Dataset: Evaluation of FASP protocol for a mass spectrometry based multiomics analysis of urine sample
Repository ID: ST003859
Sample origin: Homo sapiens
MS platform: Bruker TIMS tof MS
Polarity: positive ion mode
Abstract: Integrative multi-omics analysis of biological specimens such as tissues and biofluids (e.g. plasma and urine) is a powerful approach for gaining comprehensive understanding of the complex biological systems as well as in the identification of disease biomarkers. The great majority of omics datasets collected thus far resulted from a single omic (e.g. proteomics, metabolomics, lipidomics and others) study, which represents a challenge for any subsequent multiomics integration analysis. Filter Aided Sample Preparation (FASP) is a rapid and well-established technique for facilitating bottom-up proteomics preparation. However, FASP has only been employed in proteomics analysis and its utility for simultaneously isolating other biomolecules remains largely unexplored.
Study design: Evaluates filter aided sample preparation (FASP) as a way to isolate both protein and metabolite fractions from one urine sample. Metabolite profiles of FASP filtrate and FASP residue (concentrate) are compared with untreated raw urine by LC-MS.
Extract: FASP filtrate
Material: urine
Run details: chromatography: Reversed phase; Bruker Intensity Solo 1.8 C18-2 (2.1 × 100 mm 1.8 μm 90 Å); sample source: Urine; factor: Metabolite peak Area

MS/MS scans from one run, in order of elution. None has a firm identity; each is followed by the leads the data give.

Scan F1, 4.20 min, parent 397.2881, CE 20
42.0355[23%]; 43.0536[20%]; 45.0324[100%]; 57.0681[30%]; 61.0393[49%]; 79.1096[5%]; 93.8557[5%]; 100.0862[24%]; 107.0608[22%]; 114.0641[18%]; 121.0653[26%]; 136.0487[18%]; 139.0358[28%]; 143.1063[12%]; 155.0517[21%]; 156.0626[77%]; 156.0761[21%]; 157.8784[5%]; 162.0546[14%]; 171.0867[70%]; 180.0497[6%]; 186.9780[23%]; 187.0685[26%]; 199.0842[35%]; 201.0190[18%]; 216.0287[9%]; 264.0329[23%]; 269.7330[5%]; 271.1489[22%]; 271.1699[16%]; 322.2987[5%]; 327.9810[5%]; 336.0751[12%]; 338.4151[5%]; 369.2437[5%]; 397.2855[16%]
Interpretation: By mass alone: 57.0681 C4H9+, 45.0324 C2H5O+, 43.0536 C3H7+, 42.0355 C2H4N+.

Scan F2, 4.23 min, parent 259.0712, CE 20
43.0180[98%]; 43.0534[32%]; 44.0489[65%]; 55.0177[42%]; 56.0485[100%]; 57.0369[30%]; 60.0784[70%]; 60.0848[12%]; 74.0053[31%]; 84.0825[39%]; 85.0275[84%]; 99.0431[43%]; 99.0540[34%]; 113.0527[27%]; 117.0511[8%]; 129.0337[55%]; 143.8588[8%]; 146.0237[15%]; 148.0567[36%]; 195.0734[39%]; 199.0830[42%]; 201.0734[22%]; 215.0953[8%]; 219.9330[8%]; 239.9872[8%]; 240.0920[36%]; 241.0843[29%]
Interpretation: Ranked ion formulas (unconfirmed): C13H11N2O4+ 0.13. By mass alone: 56.0485 C3H6N+, 55.0177 C3H3O+, 44.0489 C2H6N+, 43.0534 C3H7+, 43.0180 C2H3O+.

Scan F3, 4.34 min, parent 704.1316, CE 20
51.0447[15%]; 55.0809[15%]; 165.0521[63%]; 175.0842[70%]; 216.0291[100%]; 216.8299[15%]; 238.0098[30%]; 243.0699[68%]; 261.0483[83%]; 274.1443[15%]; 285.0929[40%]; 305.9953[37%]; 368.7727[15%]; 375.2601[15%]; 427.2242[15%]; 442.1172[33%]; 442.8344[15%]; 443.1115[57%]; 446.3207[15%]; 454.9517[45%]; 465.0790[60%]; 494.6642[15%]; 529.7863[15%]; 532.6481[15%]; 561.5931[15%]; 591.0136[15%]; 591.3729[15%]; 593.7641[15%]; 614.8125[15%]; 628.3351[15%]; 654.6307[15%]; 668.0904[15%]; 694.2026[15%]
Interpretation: Ranked ion formulas (unconfirmed): C31H31NO16P+ 0.32.

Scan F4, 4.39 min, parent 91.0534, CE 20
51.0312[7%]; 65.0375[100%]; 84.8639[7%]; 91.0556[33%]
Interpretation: Ion formula probably C7H7+. Confidence 0.51.
Assigned peaks: 91.0556 precursor; 65.0375 C5H5+ (loss of C2H2)

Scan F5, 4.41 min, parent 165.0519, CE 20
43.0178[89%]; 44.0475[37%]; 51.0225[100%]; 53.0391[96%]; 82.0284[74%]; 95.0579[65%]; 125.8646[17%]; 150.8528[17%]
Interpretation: The ion is C9H9O3+. This scan alone may not settle the call. Confidence 0.94.
Assigned peaks: 53.0391 C4H5+ (loss of C5H4O3); 51.0225 C4H3+ (loss of C5H6O3); 43.0178 C2H3O+ (loss of C7H6O2)

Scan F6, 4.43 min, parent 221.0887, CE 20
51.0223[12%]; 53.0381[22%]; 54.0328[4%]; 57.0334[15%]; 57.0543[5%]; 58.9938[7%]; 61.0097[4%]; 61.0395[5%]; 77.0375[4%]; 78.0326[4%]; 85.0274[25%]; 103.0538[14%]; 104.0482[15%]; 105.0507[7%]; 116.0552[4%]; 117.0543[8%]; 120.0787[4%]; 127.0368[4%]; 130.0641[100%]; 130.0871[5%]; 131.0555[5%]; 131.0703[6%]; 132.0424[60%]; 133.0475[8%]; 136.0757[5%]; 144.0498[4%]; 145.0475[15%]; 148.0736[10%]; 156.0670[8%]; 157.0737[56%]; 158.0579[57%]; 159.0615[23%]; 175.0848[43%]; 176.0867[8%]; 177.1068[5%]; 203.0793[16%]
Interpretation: Ion C11H13N2O3+, likely [M+H]+ of C11H12N2O3; structure open. Confidence 0.80.
Assigned peaks: 203.0793 C11H11N2O2+ (loss of H2O); 175.0848 C10H11N2O+ (loss of CH2O2); 158.0579 C10H8NO+ (loss of CH5NO2); 157.0737 C10H9N2+ (loss of CH2O2 + H2O); 148.0736 C9H10NO+ (loss of C2H3NO2); 136.0757 C8H10NO+ (loss of C3H3NO2); 132.0424 C8H6NO+ (loss of C3H7NO2); 130.0641 C9H8N+ (loss of C2H5NO3); 117.0543 C5H9O3+ (loss of C6H4N2); 104.0482 C7H6N+ (loss of C4H7NO3); 103.0538 C8H7+ (loss of C3H6N2O3); 85.0274 C4H5O2+ (loss of C7H8N2O); 77.0375 C6H5+ (loss of C5H8N2O3); 57.0334 C3H5O+ (loss of C8H8N2O2); 53.0381 C4H5+ (loss of C7H8N2O3); 51.0223 C4H3+ (loss of C7H10N2O3)

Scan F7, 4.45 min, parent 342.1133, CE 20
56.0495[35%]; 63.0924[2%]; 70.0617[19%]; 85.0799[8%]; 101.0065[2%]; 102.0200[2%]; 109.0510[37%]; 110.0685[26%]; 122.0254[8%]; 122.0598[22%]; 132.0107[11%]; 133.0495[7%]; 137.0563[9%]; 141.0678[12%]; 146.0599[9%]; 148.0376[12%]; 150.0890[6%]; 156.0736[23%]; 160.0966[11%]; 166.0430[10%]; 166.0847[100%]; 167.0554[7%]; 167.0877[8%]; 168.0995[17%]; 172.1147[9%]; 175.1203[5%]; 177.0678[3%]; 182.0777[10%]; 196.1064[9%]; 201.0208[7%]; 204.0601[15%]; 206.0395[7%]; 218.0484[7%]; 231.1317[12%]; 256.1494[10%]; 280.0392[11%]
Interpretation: Losses from the precursor: C6H8O6 to 166.0847. By mass alone: 56.0495 C3H6N+.

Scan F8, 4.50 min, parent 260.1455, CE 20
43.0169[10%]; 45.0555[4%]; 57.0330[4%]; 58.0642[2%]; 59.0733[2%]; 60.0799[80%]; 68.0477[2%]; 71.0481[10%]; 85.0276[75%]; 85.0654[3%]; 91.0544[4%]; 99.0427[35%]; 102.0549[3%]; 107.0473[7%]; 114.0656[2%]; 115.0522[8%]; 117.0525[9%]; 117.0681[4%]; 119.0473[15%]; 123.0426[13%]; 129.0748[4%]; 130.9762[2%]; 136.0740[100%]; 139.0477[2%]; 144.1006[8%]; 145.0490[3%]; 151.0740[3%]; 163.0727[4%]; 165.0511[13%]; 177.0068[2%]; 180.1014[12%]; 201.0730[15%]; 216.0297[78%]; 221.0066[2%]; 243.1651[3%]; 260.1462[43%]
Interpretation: Tentatively the lipid CAR 5:1;O (C12H21NO5, [M+H]+). Confidence 0.68.
Assigned peaks: 260.1462 precursor; 201.0730 C9H13O5+ (loss of C3H9N); 180.1014 C10H14NO2+ (loss of C2H8O3); 163.0727 C10H11O2+ (loss of C2H11NO3); 144.1006 C7H14NO2+ (loss of C5H8O3); 136.0740 C8H10NO+ (loss of C4H12O4); 123.0426 C7H7O2+ (loss of C5H15NO3); 119.0473 C8H7O+ (loss of C4H15NO4); 117.0681 C9H9+ (loss of C3H13NO5); 117.0525 C5H9O3+ (loss of C7H13NO2); 115.0522 C9H7+ (loss of C3H15NO5); 107.0473 C7H7O+ (loss of C5H15NO4); 99.0427 C5H7O2+ (loss of C7H15NO3); 91.0544 C7H7+ (loss of C5H15NO5); 85.0276 C4H5O2+ (loss of C8H17NO3); 71.0481 C4H7O+ (loss of C8H15NO4); 60.0799 C3H10N+; 57.0330 C3H5O+; 43.0169 C2H3O+

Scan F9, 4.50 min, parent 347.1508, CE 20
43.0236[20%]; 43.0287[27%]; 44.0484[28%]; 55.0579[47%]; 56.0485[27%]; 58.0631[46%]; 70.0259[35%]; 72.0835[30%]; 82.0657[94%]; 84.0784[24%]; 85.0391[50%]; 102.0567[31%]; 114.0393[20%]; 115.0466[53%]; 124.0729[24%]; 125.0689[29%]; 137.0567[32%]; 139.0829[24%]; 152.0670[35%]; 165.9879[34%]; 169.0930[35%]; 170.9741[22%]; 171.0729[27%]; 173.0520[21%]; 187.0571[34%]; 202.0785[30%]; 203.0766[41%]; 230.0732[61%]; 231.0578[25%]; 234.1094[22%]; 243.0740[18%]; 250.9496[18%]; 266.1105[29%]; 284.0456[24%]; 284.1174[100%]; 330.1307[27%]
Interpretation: By mass alone: 85.0391 C3H5N2O+, 82.0657 C5H8N+, 58.0631 C3H8N+, 56.0485 C3H6N+, 44.0484 C2H6N+.

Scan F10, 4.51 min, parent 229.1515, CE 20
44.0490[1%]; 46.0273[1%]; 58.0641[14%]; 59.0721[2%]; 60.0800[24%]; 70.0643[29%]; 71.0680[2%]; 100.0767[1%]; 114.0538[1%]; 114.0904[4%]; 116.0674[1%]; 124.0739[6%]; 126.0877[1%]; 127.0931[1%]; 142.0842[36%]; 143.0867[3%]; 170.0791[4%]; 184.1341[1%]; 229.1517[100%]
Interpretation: [M]+ of C11H21N2O3; best candidate, uncertain: Tmap, CC(C(=O)N1CCCC1C(=O)[O-])[N+](C)(C)C. Confidence 0.70.
Candidates for C11H20N2O3 [M]+, with the chance of each: Tmap, CC(C(=O)N1CCCC1C(=O)[O-])[N+](C)(C)C: 0.70; other: 0.30
Assigned peaks: 229.1517 precursor; 170.0791 C8H12NO3+ (loss of C3H9N); 142.0842 C7H12NO2+ (loss of C4H9NO); 124.0739 C7H10NO+ (loss of C4H11NO2); 114.0904 C6H12NO+ (loss of C5H9NO2); 70.0643 C4H8N+ (loss of C7H13NO3); 60.0800 C3H10N+ (loss of C8H11NO3); 58.0641 C3H8N+ (loss of C8H13NO3)

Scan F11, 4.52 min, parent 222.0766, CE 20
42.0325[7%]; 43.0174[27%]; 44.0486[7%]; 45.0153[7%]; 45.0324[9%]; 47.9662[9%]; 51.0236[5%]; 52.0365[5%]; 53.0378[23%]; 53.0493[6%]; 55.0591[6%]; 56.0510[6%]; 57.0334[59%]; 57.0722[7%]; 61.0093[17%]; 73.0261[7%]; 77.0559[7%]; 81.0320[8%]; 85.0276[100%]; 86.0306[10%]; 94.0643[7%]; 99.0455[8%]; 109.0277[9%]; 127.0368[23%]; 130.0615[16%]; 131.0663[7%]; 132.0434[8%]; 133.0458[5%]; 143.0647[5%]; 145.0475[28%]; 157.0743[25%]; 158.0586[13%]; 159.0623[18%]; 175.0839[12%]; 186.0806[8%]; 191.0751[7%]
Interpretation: Ranked ion formulas (unconfirmed): C8H16NO4S+ 0.55; C11H12NO4+ 0.27. Under C8H16NO4S+: main product ions: 145.0475 C6H9O4+, 132.0434 C8H6NO+, 127.0368 C6H7O3+, 109.0277 C6H5O2+, 94.0643 C6H8N+, 85.0276 C4H5O2+, 81.0320 C5H5O+, 61.0093 C2H5S+, 57.0334 C3H5O+, 56.0510 C3H6N+, 53.0378 C4H5+, 51.0236 C4H3+, 45.0324 C2H5O+, 44.0486 C2H6N+, 43.0174 C2H3O+, 42.0325 C2H4N+.

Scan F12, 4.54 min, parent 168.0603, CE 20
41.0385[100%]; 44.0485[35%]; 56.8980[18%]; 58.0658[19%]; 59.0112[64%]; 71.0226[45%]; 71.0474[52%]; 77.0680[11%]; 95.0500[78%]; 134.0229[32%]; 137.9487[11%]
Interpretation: By mass alone: 59.0112 C2H3O2+, 44.0485 C2H6N+, 41.0385 C3H5+.

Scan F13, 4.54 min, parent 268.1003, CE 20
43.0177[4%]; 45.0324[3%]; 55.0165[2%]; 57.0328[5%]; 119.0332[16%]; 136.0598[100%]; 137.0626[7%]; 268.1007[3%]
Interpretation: Likely Adenosine, Nc1ncnc2c1ncn2C1OC(CO)C(O)C1O (C10H13N5O4, [M+H]+). Confidence 0.89.
Candidates for C10H13N5O4 [M+H]+, with the chance of each: Adenosine, Nc1ncnc2c1ncn2C1OC(CO)C(O)C1O: 0.89; other: 0.11
Assigned peaks: 268.1007 precursor; 57.0328 C3H5O+

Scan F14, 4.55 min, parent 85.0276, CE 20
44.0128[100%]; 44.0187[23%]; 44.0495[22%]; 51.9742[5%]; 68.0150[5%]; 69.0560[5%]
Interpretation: Ion formula probably C4H5O2+. May be an in-source fragment. Some main peaks are unassigned, so the spectrum may be mixed.

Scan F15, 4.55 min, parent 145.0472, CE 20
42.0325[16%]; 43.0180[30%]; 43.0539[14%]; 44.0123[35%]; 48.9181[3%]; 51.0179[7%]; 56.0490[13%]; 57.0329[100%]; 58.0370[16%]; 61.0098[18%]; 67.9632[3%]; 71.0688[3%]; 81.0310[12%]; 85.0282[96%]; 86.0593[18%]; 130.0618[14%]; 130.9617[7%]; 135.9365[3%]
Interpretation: The ion is C6H9O4+. This scan alone may not settle the call. Confidence 0.97.
Assigned peaks: 85.0282 C4H5O2+ (loss of C2H4O2); 57.0329 C3H5O+ (loss of C3H4O3); 43.0539 C3H7+ (loss of C3H2O4); 43.0180 C2H3O+ (loss of C4H6O3)

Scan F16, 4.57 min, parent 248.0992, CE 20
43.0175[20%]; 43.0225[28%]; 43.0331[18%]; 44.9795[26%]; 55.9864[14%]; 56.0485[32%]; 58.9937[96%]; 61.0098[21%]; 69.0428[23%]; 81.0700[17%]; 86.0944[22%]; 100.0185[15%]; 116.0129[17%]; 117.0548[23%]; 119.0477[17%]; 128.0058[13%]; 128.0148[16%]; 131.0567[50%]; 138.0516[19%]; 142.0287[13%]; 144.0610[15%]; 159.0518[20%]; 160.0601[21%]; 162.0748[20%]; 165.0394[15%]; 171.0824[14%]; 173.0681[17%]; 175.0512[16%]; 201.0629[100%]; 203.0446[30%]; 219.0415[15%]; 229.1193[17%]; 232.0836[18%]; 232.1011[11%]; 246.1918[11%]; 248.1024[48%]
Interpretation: Losses from the precursor: C2H5NO2 to 173.0681. By mass alone: 86.0944 C5H12N+, 81.0700 C6H9+, 69.0428 C3H5N2+, 56.0485 C3H6N+, 43.0175 C2H3O+.
